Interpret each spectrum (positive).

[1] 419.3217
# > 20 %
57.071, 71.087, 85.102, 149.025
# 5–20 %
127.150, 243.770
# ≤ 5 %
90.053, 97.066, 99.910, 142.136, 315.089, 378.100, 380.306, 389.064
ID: By mass alone: 71.087 C5H11+, 57.071 C4H9+. tR 5.5 min.

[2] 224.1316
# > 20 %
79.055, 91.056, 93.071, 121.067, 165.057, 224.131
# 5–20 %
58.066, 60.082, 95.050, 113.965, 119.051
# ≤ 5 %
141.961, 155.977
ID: Mass differences fit C3H9N to 165.057. By mass alone: 60.082 C3H10N+, 58.066 C3H8N+. tR 5.5 min.

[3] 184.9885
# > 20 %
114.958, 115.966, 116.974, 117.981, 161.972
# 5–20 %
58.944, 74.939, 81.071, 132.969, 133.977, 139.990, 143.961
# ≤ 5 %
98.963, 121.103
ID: Reads as inorganic or metal-containing ion. tR 5.5 min.

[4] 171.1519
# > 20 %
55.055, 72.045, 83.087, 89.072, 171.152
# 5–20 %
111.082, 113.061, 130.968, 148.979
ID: By mass alone: 83.087 C6H11+, 72.045 C3H6NO+, 55.055 C4H7+. tR 5.5 min.

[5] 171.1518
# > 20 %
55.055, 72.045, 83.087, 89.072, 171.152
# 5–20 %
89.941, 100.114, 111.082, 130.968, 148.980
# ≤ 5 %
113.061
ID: By mass alone: 83.087 C6H11+, 72.045 C3H6NO+, 55.055 C4H7+. tR 5.5 min.

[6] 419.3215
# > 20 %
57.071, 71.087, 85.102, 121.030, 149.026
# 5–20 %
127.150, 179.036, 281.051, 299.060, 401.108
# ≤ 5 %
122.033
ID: By mass alone: 85.102 C6H13+, 71.087 C5H11+, 57.071 C4H9+. tR 5.6 min.

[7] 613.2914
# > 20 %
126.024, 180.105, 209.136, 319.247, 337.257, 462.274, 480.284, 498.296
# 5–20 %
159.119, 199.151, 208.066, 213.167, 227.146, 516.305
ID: Unassigned. tR 5.6 min.

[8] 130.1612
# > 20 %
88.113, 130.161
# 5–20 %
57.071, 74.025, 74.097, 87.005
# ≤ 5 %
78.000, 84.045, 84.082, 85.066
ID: Mass differences fit C3H6 to 88.113, C4H8 to 74.097. By mass alone: 74.097 C4H12N+, 57.071 C4H9+. tR 5.6 min.

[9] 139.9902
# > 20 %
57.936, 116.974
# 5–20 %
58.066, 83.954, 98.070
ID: Reads as inorganic or metal-containing ion. tR 5.6 min.

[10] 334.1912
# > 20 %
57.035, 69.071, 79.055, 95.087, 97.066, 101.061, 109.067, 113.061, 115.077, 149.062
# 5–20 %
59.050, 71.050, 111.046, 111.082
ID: By mass alone: 95.087 C7H11+, 79.055 C6H7+, 71.050 C4H7O+, 69.071 C5H9+, 59.050 C3H7O+, 57.035 C3H5O+. tR 5.6 min.

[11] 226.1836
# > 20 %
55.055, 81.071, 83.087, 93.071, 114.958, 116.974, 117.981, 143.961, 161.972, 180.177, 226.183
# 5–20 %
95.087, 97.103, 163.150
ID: Mass differences fit CH2O2 to 180.177. tR 5.5 min.

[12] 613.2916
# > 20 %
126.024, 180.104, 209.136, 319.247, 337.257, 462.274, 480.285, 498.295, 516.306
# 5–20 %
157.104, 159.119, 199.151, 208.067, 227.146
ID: No confident match or formula. tR 5.5 min.

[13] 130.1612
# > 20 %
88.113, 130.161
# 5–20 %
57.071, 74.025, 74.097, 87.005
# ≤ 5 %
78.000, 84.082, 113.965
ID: Mass differences fit C3H6 to 88.113, C4H8 to 74.097. By mass alone: 88.113 C5H14N+, 74.097 C4H12N+, 57.071 C4H9+. tR 5.5 min.

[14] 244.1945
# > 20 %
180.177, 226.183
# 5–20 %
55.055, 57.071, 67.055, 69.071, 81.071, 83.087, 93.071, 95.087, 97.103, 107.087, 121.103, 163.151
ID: Mass differences fit H2O to 226.183, CH2O2 + H2O to 180.177. tR 5.5 min.

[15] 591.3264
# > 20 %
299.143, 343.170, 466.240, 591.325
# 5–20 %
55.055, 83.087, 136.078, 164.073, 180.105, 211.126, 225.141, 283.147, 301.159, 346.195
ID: By mass alone: 83.087 C6H11+, 55.055 C4H7+. tR 5.5 min.

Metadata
Organism or sample type: Mus musculus
Mass spectrometer: Q Exactive
Project: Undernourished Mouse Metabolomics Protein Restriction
